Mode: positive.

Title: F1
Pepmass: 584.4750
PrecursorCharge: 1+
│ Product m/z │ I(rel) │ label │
│ 57.071 │ 2 │  │
│ 71.087 │ 2 │  │
│ 73.029 │ 1 │  │
│ 73.065 │ 1 │  │
│ 87.045 │ 5 │ C4H7O2+ │
│ 89.060 │ 100 │ C4H9O2+ │
│ 103.040 │ 3 │  │
│ 107.071 │ 5 │ C4H11O3+ │
│ 131.070 │ 1 │  │
│ 133.086 │ 49 │ C6H13O3+ │
│ 169.197 │ 1 │  │
│ 177.112 │ 12 │ C8H17O4+ │
│ 231.175 │ 1 │  │
│ 283.175 │ 3 │  │
│ 327.201 │ 1 │  │
│ 371.228 │ 45 │ C16H35O9+ │
│ 520.149 │ 2 │  │
│ 567.445 │ 2 │  │
│ 584.475 │ 19 │ C30H66NO9+ (precursor) │
END
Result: Tentatively CCCCCCCCCCCCCCOCCOCCOCCOCCOCCOCCOCCOCCO or a related isomer (C30H62O9, [M+NH4]+). Class: Organooxygen compounds. RT 499 s.
Ranked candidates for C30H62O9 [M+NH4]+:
- 62% CCCCCCCCCCCCCCOCCOCCOCCOCCOCCOCCOCCOCCO
- 38% something else

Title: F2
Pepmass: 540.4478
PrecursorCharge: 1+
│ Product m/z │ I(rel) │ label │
│ 57.071 │ 1 │  │
│ 66.920 │ 1 │  │
│ 71.086 │ 3 │  │
│ 73.065 │ 1 │  │
│ 85.102 │ 1 │  │
│ 87.045 │ 4 │ C4H7O2+ │
│ 89.060 │ 100 │  │
│ 103.040 │ 3 │  │
│ 107.071 │ 5 │ C4H11O3+ │
│ 131.071 │ 1 │  │
│ 133.086 │ 47 │  │
│ 134.121 │ 1 │  │
│ 177.112 │ 12 │  │
│ 197.190 │ 1 │  │
│ 215.962 │ 1 │  │
│ 221.139 │ 1 │  │
│ 239.149 │ 2 │  │
│ 283.175 │ 2 │  │
│ 327.202 │ 56 │ C14H31O8+ │
│ 367.168 │ 1 │  │
│ 523.417 │ 3 │  │
│ 540.449 │ 15 │ C28H62NO8+ (precursor) │
END
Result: Tentatively CCCCCCCCCCCCCCOCCOCCOCCOCCOCCOCCOCCO or a related isomer (C28H58O8, [M+NH4]+). Class: Organooxygen compounds. RT 500 s.
Ranked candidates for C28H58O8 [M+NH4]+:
- 61% CCCCCCCCCCCCCCOCCOCCOCCOCCOCCOCCOCCO
- 39% something else

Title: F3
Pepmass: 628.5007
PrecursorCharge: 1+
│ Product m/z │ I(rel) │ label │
│ 71.090 │ 4 │  │
│ 89.060 │ 100 │ C4H9O2+ │
│ 133.086 │ 42 │ C6H13O3+ │
│ 177.113 │ 8 │ C8H17O4+ │
│ 247.756 │ 5 │  │
│ 259.712 │ 4 │  │
│ 323.768 │ 4 │  │
│ 388.473 │ 4 │  │
│ 415.253 │ 31 │ C18H39O10+ │
│ 628.502 │ 19 │ C32H70NO10+ (precursor) │
END
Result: Tentatively CCCCCCCCCCCCCCOCCOCCOCCOCCOCCOCCOCCOCCOCCO or a related isomer (C32H66O10, [M+NH4]+). Class: Organooxygen compounds. RT 500 s.
Ranked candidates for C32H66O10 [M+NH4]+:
- 65% CCCCCCCCCCCCCCOCCOCCOCCOCCOCCOCCOCCOCCOCCO
- 35% something else

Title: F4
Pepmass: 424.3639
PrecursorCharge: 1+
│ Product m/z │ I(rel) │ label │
│ 89.060 │ 100 │  │
│ 91.969 │ 7 │  │
│ 107.071 │ 4 │  │
│ 133.086 │ 49 │  │
│ 177.113 │ 8 │  │
│ 195.123 │ 7 │ C8H19O5+ │
│ 239.149 │ 75 │ C10H23O6+ │
│ 239.174 │ 4 │  │
│ 264.794 │ 3 │  │
│ 329.967 │ 3 │  │
│ 407.338 │ 5 │ C22H47O6+ loss of NH3 │
END
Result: [M+NH4]+ of C22H46O6; probably Laureth-5, CCCCCCCCCCCCOCCOCCOCCOCCOCCO or a near isomer. Class: Organooxygen compounds. RT 501 s.
Ranked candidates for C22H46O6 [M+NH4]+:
- 48% Laureth-5, CCCCCCCCCCCCOCCOCCOCCOCCOCCO
- 17% CCCCCCCCCCC(C)OCCOCCOCCOCCOCCO
- 9% CCCCCCCCCC(CC)OCCOCCOCCOCCOCCO
- 4% CCCCCCCC(CCCC)OCCOCCOCCOCCOCCO
- 22% something else

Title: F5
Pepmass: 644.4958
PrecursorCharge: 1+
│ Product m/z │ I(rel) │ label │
│ 57.034 │ 2 │  │
│ 87.045 │ 7 │ C4H7O2+ │
│ 89.060 │ 100 │ C4H9O2+ │
│ 91.970 │ 2 │  │
│ 107.071 │ 4 │ C4H11O3+ │
│ 133.086 │ 46 │ C6H13O3+ │
│ 177.113 │ 14 │ C8H17O4+ │
│ 207.017 │ 2 │  │
│ 221.139 │ 2 │  │
│ 289.105 │ 3 │  │
│ 371.226 │ 4 │  │
│ 459.281 │ 40 │ C20H43O11+ │
│ 519.881 │ 3 │  │
│ 644.493 │ 27 │ C32H70NO11+ (precursor) │
END
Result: Ion C32H70NO11+, likely [M+NH4]+ of C32H66O11; structure open. Class: Organooxygen compounds. RT 503 s.
Ranked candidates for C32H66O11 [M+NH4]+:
- 37% CCCCCCCCCCCCOCCOCCOCCOCCOCCOCCOCCOCCOCCOCCO
- 6% CC(C)CC(C)CC(CC(C)C)OCCOCCOCCOCCOCCOCCOCCOCCOCCOCCO
- 4% CCCCCCCCCCC(C)OCCOCCOCCOCCOCCOCCOCCOCCOCCOCCO (in silico)
- 53% something else

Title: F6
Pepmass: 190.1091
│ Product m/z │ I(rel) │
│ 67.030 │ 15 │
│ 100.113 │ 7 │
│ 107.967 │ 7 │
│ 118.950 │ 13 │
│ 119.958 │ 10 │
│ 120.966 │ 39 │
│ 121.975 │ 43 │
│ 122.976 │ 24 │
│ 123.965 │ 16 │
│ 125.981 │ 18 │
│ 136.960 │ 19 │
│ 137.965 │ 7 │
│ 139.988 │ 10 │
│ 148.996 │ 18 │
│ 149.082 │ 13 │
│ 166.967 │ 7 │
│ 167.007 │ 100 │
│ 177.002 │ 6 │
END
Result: Composition C9H12N5+; not identified further. A better scan would help confirm this. Some main peaks are unassigned, so the spectrum may be mixed. RT 504 s.

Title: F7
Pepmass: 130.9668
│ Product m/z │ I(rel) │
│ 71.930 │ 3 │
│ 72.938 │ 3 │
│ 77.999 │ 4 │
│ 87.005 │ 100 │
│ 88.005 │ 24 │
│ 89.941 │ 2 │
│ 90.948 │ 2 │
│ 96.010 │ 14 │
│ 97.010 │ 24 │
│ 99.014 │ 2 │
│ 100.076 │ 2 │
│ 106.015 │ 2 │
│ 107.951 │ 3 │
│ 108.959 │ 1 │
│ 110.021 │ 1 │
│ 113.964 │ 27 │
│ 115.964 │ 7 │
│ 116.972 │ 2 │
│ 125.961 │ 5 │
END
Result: Probably not a sample metabolite as such: iron adduct ion, FeC2H5NO2+. RT 507 s.

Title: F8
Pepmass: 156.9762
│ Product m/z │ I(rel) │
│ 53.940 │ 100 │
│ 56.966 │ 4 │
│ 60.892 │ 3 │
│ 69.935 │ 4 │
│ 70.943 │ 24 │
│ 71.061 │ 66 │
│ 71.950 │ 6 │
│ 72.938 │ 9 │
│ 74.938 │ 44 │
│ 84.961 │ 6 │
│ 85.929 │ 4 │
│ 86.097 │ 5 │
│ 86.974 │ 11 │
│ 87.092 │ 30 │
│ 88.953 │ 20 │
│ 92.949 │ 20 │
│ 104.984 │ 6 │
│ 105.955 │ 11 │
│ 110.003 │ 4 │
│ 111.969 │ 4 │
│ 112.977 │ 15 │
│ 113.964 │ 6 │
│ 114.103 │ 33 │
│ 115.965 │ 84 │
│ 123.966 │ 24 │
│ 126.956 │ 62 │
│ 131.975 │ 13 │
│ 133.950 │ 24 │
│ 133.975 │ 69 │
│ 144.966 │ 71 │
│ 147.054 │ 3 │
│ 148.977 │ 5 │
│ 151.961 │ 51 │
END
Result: Reads as inorganic or metal-containing ion. RT 508 s.

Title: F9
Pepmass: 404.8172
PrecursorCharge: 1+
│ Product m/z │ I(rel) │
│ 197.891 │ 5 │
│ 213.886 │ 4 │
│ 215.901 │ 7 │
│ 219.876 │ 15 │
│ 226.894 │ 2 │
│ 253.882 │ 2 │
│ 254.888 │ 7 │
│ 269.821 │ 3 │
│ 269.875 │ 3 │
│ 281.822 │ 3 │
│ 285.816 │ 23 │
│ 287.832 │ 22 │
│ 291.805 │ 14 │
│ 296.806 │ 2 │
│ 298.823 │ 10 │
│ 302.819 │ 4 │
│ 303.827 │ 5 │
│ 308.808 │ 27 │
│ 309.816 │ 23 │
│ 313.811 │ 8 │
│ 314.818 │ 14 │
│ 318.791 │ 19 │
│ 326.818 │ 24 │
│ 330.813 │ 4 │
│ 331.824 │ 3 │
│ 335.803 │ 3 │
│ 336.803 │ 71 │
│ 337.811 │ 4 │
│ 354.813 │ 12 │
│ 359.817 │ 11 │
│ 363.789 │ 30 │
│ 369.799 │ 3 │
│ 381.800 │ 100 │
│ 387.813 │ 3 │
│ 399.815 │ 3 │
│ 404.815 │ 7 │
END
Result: Reads as inorganic or metal-containing ion. RT 508 s.

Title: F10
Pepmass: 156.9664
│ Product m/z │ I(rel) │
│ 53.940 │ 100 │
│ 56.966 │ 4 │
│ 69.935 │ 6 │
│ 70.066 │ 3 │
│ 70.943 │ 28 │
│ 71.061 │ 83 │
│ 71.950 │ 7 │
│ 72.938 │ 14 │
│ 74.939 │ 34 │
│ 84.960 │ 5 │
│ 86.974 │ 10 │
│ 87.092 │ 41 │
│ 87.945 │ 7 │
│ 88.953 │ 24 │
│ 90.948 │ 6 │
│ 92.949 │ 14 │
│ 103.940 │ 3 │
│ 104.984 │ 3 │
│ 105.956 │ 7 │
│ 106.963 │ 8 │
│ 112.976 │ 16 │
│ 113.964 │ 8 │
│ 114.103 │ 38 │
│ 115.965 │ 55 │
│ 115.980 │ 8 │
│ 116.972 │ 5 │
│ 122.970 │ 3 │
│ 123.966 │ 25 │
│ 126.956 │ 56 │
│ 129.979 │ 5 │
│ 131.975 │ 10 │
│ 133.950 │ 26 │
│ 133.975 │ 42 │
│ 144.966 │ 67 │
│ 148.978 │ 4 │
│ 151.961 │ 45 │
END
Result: Reads as inorganic or metal-containing ion. RT 509 s.

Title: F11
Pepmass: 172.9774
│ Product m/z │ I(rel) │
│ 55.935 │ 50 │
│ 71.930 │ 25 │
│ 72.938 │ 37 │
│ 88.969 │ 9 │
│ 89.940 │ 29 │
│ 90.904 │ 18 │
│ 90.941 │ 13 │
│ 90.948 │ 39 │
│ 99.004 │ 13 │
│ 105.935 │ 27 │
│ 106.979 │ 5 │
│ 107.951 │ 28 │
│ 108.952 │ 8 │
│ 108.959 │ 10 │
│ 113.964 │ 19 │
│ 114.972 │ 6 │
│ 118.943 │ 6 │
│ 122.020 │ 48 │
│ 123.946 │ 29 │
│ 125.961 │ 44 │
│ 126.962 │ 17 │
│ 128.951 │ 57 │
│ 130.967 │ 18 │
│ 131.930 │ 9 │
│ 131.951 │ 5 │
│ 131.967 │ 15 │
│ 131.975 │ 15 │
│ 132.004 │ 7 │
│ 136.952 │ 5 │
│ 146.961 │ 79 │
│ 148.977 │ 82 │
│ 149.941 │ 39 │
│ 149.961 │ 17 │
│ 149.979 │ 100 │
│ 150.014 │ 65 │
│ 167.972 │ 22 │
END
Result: Reads as inorganic or metal-containing ion. RT 509 s.

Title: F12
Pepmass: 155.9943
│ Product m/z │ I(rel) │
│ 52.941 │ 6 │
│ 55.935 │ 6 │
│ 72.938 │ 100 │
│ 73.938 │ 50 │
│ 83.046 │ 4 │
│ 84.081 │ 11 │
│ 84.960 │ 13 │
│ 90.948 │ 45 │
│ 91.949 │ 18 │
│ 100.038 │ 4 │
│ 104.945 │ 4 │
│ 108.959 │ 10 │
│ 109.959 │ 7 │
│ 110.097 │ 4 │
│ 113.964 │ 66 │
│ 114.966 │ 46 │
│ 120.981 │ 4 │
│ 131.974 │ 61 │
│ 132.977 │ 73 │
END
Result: Reads as inorganic or metal-containing ion. RT 510 s.

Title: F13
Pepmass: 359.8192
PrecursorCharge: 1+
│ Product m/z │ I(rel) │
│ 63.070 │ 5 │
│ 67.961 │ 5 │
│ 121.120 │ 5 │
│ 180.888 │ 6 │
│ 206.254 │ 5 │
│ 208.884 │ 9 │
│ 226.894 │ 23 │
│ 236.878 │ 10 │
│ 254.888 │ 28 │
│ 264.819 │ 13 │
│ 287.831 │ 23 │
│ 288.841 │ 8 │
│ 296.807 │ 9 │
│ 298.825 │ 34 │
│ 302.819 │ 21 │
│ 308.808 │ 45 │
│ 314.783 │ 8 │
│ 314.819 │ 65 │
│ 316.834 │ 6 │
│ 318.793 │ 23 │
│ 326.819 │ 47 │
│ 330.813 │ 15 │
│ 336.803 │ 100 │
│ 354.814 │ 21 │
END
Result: Reads as inorganic or metal-containing ion. RT 510 s.

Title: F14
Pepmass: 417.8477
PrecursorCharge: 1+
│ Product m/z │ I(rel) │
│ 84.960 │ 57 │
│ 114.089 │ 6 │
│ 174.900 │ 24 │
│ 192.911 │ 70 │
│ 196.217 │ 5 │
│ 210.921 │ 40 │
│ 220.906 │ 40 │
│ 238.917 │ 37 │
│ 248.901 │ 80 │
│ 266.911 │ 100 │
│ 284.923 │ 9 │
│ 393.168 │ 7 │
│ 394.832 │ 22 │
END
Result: Reads as inorganic or metal-containing ion. RT 511 s.

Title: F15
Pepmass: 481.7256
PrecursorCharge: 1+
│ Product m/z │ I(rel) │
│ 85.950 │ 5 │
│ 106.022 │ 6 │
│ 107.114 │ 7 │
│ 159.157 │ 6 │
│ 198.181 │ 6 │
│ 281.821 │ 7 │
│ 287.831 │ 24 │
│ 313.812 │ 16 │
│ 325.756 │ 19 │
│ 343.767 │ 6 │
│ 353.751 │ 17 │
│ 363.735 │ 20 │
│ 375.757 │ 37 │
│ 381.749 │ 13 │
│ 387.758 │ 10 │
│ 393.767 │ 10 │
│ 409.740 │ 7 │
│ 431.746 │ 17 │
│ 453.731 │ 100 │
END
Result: Reads as inorganic or metal-containing ion. RT 511 s.

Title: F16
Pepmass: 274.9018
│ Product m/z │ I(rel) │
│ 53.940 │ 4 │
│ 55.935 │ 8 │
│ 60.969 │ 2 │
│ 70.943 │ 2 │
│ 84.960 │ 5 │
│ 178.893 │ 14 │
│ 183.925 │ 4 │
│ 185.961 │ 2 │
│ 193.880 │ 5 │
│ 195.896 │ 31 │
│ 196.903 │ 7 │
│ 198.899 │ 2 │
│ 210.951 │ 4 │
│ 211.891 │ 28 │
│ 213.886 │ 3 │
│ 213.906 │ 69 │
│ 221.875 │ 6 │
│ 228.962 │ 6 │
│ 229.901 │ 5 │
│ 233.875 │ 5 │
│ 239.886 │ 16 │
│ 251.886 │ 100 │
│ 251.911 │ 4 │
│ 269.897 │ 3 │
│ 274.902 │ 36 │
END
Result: Reads as inorganic or metal-containing ion. RT 511 s.

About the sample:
Organism or sample type: Solanum tuberosum
Acquired on: Orbitrap
Study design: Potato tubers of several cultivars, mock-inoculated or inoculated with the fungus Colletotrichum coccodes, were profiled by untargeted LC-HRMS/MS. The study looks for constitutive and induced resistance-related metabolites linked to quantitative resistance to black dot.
Material: tuber skin (periderm)
Extract: methanol with 1% acetic acid
Keywords: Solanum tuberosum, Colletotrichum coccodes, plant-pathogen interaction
